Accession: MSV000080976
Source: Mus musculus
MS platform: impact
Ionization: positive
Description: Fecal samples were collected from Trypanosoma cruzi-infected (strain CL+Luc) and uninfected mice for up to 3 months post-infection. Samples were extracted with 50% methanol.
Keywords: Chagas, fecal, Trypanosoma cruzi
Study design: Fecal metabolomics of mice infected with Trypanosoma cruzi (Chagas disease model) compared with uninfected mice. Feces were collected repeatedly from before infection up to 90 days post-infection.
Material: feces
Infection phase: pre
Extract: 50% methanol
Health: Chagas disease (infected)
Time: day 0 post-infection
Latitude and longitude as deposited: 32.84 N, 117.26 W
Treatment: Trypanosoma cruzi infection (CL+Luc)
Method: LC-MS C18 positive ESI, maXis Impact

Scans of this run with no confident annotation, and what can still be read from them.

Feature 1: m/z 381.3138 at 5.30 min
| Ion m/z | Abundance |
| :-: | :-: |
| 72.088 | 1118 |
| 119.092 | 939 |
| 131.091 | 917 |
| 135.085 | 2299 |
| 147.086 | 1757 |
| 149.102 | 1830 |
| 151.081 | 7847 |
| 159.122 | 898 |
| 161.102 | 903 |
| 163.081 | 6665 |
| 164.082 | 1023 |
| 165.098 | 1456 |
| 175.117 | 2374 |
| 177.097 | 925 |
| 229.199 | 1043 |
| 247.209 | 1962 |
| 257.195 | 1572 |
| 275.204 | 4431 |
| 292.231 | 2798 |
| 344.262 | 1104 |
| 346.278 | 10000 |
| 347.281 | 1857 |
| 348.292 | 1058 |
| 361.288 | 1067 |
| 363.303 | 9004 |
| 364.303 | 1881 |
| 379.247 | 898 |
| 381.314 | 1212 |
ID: Best ion formula, uncertain: C22H41N2O3+. Much of the strong signal is not assigned to this ion.

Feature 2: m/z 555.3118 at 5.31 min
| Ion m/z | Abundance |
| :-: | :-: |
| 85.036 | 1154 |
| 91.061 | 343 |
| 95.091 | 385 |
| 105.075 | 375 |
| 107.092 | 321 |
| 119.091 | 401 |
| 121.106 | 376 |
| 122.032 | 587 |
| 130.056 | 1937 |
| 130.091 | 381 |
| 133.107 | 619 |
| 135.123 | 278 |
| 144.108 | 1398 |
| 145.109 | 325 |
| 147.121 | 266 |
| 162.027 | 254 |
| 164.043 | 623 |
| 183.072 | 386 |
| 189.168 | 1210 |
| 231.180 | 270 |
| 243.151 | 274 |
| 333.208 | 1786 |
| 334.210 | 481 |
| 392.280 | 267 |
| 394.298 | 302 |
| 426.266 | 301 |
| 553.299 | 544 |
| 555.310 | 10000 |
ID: Precursor loses C5H7NO3 to 426.266.

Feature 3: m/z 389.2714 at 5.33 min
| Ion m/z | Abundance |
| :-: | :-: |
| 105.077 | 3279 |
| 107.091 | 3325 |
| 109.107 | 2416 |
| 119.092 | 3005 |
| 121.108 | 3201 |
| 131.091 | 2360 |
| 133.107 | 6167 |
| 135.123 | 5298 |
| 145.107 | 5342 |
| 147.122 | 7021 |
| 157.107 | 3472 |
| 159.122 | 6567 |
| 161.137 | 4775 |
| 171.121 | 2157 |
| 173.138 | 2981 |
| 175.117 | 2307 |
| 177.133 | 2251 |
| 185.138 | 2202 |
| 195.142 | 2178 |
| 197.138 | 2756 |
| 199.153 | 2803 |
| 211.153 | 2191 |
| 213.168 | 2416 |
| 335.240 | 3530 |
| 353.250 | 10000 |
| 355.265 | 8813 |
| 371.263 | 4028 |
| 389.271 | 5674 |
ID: Ion formula C24H37O4+; adduct and structure open. A better scan would help confirm this. Much of the strong signal is not assigned to this ion.

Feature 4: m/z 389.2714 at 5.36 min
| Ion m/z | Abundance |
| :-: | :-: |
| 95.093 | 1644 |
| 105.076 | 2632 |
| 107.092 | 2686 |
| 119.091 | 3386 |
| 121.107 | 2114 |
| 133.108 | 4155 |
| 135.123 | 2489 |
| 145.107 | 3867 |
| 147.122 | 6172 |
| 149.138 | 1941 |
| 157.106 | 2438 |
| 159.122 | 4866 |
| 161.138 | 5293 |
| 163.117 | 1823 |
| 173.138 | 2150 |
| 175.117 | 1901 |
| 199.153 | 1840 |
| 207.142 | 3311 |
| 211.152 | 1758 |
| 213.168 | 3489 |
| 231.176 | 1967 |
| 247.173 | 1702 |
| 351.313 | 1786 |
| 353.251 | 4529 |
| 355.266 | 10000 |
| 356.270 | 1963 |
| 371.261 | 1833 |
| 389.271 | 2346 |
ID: Ion formula C24H37O4+; adduct and structure open. A better scan would help confirm this. Much of the strong signal is not assigned to this ion.

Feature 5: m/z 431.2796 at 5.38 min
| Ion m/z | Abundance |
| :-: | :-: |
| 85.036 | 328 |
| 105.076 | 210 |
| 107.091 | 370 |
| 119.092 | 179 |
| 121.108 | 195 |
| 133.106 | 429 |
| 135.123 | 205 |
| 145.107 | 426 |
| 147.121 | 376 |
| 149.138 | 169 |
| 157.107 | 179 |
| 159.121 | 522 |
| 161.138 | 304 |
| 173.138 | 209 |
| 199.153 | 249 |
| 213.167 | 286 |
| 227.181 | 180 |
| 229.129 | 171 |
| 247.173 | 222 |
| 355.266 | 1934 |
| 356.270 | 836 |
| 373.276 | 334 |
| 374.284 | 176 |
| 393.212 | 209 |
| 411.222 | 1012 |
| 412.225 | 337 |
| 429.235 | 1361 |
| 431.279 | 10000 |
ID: Best ion formula, uncertain: C24H40NaO5+.

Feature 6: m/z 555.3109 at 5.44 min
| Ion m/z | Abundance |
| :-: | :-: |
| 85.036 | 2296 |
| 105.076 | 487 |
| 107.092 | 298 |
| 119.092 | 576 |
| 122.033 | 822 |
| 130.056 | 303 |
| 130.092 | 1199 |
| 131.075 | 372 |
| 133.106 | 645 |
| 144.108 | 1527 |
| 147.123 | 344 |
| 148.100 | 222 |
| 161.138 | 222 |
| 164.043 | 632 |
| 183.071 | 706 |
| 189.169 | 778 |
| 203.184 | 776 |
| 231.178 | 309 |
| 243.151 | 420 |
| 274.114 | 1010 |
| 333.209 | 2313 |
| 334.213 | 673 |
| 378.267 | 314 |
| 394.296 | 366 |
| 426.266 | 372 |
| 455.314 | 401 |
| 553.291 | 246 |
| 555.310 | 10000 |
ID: Precursor loses C5H7NO3 to 426.266.

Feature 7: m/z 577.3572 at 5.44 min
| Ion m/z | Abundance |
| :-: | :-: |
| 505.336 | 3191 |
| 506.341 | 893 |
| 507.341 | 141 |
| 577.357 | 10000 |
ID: C27H54NaO11+; most likely C27H54O11 as [M+Na]+. No structure assigned. Likely class: Organooxygen compounds. Another ion of the same compound would help confirm this.

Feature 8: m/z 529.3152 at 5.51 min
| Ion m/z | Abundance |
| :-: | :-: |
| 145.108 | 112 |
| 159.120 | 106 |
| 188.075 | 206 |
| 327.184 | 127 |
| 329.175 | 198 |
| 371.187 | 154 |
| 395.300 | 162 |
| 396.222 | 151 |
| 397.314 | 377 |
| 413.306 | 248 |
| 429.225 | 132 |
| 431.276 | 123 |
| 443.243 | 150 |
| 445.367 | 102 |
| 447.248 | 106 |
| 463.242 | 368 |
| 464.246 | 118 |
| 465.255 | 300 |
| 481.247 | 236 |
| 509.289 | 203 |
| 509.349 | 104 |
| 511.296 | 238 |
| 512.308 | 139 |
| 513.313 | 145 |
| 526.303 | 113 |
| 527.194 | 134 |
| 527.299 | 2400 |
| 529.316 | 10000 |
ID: Best ion formula, uncertain: C29H46NaO7+. A better scan would help confirm this.

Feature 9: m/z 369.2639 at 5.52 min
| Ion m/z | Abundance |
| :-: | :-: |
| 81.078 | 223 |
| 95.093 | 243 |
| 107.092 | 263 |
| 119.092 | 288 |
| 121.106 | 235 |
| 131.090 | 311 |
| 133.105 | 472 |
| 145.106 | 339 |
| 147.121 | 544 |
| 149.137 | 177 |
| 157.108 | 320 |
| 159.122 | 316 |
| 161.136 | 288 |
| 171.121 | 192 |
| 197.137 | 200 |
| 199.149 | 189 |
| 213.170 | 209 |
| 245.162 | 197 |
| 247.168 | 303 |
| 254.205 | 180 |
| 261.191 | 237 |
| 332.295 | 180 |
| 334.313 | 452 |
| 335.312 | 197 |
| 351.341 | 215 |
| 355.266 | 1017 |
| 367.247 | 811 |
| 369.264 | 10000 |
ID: Best ion formula, uncertain: C21H37O5+. Another ion of the same compound would help confirm this.

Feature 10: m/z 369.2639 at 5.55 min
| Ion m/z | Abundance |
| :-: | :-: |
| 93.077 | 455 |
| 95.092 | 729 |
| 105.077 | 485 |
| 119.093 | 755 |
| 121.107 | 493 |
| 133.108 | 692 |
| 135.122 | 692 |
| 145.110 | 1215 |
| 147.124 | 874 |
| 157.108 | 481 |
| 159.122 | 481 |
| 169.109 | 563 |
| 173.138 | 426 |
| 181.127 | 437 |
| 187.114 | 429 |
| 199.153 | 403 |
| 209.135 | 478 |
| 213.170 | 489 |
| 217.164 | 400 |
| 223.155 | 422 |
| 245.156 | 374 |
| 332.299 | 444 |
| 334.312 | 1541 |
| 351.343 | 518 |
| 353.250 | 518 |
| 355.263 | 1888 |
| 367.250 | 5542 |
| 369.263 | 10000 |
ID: Best ion formula, uncertain: C21H37O5+. A better scan would help confirm this.

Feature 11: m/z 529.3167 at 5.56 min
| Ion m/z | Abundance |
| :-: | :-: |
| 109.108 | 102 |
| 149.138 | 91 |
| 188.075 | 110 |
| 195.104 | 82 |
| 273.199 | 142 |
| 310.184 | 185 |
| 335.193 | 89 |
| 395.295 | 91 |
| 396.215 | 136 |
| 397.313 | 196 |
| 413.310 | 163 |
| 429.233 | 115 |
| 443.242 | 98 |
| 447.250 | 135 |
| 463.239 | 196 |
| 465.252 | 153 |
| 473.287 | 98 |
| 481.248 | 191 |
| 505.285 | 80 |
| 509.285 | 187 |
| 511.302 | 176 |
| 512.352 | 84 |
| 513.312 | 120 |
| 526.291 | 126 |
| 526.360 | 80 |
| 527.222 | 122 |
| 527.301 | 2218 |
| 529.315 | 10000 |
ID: Best ion formula, uncertain: C29H46NaO7+. A better scan would help confirm this.

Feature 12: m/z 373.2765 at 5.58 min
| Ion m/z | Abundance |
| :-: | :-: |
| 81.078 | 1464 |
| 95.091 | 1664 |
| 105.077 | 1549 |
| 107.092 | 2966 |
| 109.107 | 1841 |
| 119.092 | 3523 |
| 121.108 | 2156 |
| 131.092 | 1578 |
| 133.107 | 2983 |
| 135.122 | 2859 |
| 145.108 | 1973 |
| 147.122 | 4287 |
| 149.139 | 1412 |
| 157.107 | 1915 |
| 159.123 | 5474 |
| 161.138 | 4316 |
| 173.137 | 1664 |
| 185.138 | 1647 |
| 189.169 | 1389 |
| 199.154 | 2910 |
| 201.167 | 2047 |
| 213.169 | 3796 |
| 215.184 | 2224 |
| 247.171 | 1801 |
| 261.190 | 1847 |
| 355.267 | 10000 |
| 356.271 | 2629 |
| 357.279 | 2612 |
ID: Ion formula C24H37O3+; adduct and structure open. Much of the strong signal is not assigned to this ion.

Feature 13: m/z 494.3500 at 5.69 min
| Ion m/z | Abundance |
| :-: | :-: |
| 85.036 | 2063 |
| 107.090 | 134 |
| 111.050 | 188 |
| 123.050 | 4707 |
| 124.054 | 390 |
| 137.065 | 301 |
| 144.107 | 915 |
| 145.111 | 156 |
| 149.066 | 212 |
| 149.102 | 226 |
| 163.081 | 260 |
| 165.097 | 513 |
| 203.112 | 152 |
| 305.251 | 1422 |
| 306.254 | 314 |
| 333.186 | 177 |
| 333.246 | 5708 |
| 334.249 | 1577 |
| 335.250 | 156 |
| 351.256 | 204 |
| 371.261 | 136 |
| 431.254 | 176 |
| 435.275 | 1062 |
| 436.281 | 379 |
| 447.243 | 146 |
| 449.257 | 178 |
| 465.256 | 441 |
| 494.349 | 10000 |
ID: Best ion formula, uncertain: C28H48NO6+. A better scan would help confirm this.

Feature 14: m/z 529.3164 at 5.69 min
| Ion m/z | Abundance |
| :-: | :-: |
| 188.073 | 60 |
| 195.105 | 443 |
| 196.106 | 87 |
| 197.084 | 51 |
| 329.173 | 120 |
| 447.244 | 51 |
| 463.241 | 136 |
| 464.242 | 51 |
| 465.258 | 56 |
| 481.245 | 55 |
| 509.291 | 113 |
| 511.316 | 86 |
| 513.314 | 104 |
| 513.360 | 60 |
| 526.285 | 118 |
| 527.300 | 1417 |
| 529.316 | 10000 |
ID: Best ion formula, uncertain: C29H46NaO7+. A better scan would help confirm this.

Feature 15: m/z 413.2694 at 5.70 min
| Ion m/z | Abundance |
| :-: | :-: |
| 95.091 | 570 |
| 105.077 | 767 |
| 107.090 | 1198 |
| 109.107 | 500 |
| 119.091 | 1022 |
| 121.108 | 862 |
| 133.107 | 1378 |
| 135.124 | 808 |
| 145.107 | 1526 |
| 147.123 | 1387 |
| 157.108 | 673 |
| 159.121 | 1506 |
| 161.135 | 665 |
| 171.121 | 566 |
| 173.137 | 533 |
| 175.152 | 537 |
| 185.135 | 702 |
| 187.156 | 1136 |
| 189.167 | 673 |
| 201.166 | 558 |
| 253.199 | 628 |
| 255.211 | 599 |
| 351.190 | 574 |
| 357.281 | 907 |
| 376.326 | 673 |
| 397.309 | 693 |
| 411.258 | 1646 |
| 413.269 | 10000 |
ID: Best ion formula, uncertain: C24H38NaO4+. Much of the strong signal is not assigned to this ion.
